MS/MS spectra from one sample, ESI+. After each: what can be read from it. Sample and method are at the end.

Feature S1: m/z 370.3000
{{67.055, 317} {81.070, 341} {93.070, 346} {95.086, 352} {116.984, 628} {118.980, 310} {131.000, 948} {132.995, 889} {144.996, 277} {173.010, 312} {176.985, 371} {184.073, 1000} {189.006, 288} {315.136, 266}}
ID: Low-mass fragments fit 95.086 C7H11+, 93.070 C7H9+, 81.070 C6H9+, 67.055 C5H7+. Observed at 387 s.

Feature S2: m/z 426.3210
{{55.055, 244}(C4H7+) {57.071, 422}(C4H9+) {59.050, 498}(C3H7O+) {83.086, 118}(C6H11+) {85.029, 215}(C4H5O2+) {86.097, 142} {89.060, 1000} {101.096, 205}(C6H13O+) {103.076, 132}(C5H11O2+) {133.086, 174} {145.122, 215}(C8H17O2+) {147.101, 126}(C7H15O3+) {184.073, 290} {189.148, 100}(C10H21O3+)}
ID: Tentative composition C24H44NO5+. This scan alone may not settle the call. (p = 0.83). Observed at 387 s.

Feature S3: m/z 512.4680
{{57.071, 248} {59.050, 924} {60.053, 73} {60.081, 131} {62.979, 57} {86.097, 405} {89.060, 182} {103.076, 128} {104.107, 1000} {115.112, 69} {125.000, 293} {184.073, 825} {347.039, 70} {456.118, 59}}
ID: Low-mass fragments fit 104.107 C5H14NO+, 89.060 C4H9O2+, 86.097 C5H12N+, 60.081 C3H10N+, 59.050 C3H7O+, 57.071 C4H9+. Possible markers: 104.107 (choline), 89.060 (polyethylene glycol unit). Observed at 387 s.

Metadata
Source: Papio
Acquired on: Q Exactive
Study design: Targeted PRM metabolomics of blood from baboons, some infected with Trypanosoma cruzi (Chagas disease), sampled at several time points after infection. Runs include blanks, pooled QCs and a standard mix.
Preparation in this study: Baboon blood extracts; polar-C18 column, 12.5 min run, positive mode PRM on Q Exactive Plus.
Material: blood
Method: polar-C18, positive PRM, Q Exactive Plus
Study: Massive UTEP BB Pos PRM 04192019
